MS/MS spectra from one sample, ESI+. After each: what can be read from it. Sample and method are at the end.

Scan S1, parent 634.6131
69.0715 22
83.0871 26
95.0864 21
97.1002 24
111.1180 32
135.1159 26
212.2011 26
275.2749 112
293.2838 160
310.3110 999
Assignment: Formula candidates: C41H80NO3+ (score 0.84, explains 77%). If C41H80NO3+: peaks explained: 310.3110 C20H40NO+, 293.2838 C20H37O+, 275.2749 C20H35+. Eluted at 568 s.

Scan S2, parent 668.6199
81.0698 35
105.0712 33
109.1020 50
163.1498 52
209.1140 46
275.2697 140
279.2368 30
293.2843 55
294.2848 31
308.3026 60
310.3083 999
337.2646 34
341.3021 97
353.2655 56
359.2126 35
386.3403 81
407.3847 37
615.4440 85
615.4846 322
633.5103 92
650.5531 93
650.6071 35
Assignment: Ion formula C41H82NO5+; adduct and structure open. This scan alone may not settle the call. Eluted at 568 s.

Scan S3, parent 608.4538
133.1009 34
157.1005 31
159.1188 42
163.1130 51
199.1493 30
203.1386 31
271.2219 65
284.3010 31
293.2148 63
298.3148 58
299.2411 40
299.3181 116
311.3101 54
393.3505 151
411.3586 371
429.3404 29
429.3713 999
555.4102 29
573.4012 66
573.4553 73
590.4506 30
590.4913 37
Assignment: Best ion formula, uncertain: C35H62NO7+. Eluted at 569 s.

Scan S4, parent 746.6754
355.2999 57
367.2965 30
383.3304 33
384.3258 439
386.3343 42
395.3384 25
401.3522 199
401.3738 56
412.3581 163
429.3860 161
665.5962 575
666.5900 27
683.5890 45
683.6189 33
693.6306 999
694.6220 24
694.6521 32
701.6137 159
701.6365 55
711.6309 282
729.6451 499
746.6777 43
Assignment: Neutral losses: NH3 to 729.6451, C2H7N to 701.6137. Best ion formula, uncertain: C46H88N3O4+. This ion alone may not settle the call. Eluted at 569 s.

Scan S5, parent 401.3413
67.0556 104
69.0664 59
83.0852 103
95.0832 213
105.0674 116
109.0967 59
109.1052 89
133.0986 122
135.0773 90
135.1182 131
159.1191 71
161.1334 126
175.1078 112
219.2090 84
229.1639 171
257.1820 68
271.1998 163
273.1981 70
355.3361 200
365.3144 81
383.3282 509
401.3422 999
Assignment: Neutral losses: CH2O2 to 355.3361. Ion formula C27H45O2+; adduct and structure open. Eluted at 569 s.

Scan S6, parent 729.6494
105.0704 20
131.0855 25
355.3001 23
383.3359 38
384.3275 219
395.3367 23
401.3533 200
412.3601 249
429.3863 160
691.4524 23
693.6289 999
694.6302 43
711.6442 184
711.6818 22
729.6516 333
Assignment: Neutral losses: 2 H2O to 693.6289. Likely formula C46H84N2O4 ([M+H]+, ion C46H85N2O4+). Eluted at 569 s.

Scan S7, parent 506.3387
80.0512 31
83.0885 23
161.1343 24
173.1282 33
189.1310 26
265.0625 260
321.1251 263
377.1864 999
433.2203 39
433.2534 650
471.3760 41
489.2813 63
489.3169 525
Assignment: Tentatively bis(2,4-ditert-butylphenyl) methyl phosphate, COP(=O)(Oc1ccc(C(C)(C)C)cc1C(C)(C)C)Oc1ccc(C(C)(C)C)cc1C(C)(C)C (C29H45O4P, [M+NH4]+). Eluted at 570 s.
Candidates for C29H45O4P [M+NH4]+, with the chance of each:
bis(2,4-ditert-butylphenyl) methyl phosphate, COP(=O)(Oc1ccc(C(C)(C)C)cc1C(C)(C)C)Oc1ccc(C(C)(C)C)cc1C(C)(C)C 0.64
other 0.36

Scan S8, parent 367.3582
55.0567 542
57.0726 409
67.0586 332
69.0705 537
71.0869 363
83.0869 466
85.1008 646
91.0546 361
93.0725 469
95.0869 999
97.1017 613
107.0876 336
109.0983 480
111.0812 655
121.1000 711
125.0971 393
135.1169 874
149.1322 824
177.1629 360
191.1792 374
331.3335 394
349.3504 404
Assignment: Ion formula C24H47O2+; adduct and structure open. Eluted at 570 s.

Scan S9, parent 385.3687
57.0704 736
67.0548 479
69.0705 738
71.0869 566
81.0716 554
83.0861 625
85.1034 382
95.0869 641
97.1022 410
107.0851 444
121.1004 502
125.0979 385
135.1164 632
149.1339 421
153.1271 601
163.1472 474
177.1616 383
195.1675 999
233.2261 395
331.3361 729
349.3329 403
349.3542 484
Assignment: Neutral losses: 3 H2O to 331.3361. Main product ions: 69.0705 C5H9+, 57.0704 C4H9+. Likely formula C24H48O3 ([M+H]+, ion C24H49O3+). Eluted at 570 s.

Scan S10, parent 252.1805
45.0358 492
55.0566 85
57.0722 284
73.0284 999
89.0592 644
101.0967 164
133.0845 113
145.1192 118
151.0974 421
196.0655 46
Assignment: Tentatively 2-[2-(2-butoxyethoxy)ethoxy]ethyl formate, CCCCOCCOCCOCCOC=O (C11H22O5, [M+NH4]+). Class: Carboxylic acids and derivatives. Eluted at 572 s.
Candidates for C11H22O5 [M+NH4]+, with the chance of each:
2-[2-(2-butoxyethoxy)ethoxy]ethyl formate, CCCCOCCOCCOCCOC=O 0.60
other 0.40

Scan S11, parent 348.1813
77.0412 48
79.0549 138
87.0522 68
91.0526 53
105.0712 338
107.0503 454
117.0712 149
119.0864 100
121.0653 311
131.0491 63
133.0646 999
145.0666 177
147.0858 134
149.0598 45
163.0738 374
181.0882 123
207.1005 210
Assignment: Peaks explained: 133.0646 C9H9O+, 121.0653 C8H9O+, 107.0503 C7H7O+. Likely formula C19H22O5 ([M+NH4]+, ion C19H26NO5+). Eluted at 572 s.
Candidates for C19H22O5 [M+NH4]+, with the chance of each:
OCC(O)COc1ccc(Cc2ccc(OCC3CO3)cc2)cc1 0.13
OCC(O)COc1ccccc1Cc1ccccc1OCC1CO1 0.06
OCC(O)COc1ccccc1Cc1ccc(OCC2CO2)cc1 0.05
other 0.76

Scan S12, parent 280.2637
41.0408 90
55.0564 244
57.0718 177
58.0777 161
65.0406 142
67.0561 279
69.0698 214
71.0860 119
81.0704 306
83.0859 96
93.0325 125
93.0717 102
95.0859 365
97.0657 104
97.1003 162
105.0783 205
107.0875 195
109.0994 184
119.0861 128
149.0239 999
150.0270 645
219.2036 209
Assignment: Ion formula C18H34NO+; adduct and structure open. This scan alone may not settle the call. Some main peaks are unassigned, so the spectrum may be mixed. Eluted at 572 s.

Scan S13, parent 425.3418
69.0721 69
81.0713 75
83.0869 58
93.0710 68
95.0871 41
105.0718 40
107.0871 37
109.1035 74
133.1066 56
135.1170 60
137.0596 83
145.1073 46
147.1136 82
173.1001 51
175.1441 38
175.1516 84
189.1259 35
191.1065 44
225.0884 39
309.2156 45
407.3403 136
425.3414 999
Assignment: Ion formula C29H45O2+; adduct and structure open. This scan alone may not settle the call. Eluted at 572 s.

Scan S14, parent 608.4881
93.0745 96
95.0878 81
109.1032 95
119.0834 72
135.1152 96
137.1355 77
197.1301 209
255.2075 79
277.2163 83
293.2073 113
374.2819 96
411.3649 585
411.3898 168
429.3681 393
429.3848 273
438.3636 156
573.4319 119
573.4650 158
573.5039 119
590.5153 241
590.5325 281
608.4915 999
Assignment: Best ion formula, uncertain: C36H66NO6+. Eluted at 572 s.

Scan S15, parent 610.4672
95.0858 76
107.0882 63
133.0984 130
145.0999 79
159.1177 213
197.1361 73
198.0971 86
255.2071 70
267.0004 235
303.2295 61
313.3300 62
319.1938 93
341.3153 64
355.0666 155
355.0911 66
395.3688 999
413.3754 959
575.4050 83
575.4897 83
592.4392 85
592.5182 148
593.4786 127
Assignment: Fragment formulas: 413.3754 C29H49O+, 198.0971 C6H16NO6+, 159.1177 C12H15+, 95.0858 C7H11+. Ion formula C35H64NO7+; adduct and structure open. Eluted at 574 s.

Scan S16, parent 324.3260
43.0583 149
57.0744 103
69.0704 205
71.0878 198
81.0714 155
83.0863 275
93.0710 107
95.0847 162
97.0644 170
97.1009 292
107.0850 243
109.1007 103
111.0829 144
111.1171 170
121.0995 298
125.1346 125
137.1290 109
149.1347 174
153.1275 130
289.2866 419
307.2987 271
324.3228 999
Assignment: Neutral losses: NH3 to 307.2987. Low-mass fragments fit 111.1171 C8H15+, 109.1007 C8H13+, 107.0850 C8H11+, 97.1009 C7H13+, 93.0710 C7H9+, 83.0863 C6H11+, 69.0704 C5H9+. Eluted at 574 s.

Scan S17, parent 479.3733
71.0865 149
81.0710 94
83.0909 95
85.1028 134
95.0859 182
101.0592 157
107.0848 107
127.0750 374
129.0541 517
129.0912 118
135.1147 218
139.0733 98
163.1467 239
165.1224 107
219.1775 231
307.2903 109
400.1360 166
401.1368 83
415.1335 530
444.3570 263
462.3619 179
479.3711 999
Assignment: Best ion formula, uncertain: C29H51O5+. Eluted at 574 s.

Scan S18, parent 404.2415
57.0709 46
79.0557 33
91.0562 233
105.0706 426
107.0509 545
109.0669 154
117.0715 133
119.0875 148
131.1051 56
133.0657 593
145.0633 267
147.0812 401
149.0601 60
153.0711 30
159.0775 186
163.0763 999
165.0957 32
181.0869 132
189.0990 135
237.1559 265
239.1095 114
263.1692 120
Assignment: Likely formula C23H33NO5 ([M+H]+, ion C23H34NO5+). Eluted at 575 s.

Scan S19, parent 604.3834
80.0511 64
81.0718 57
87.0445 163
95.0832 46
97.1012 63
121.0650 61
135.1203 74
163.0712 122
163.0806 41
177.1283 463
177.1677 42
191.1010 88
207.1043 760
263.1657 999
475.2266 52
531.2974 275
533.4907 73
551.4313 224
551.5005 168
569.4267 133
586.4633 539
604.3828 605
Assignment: Best ion formula, uncertain: C34H54NO8+. This scan alone may not settle the call. Eluted at 575 s.

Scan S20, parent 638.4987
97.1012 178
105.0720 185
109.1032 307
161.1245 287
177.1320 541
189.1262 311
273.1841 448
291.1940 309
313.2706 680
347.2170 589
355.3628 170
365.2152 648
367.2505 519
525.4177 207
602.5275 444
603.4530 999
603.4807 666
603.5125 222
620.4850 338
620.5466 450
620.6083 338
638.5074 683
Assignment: Neutral losses: H2O to 620.4850. Low-mass fragments fit 97.1012 C7H13+. Eluted at 576 s.

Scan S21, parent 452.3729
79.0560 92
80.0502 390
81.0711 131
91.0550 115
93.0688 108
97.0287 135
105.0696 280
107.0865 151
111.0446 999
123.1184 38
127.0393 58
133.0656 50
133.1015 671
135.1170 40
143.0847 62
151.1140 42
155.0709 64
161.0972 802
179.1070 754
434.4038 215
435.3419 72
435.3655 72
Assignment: Best ion formula, uncertain: C27H50NO4+. Eluted at 576 s.

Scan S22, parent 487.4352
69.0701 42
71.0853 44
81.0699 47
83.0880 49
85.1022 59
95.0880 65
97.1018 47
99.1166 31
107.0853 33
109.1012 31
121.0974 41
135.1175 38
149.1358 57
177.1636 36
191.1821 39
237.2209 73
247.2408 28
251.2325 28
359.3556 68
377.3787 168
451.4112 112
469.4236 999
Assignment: Neutral losses: H2O to 469.4236. Likely the lipid MG 26:0;O (C29H58O5, [M+H]+). Eluted at 576 s.

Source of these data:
Source given for the study: unidentified soil organisms
Mass spectrometer: TripleTOF 5600
Material: soil
Method: positive mode, TripleTOF 5600
Dataset: Nitrogen deposition soil samples
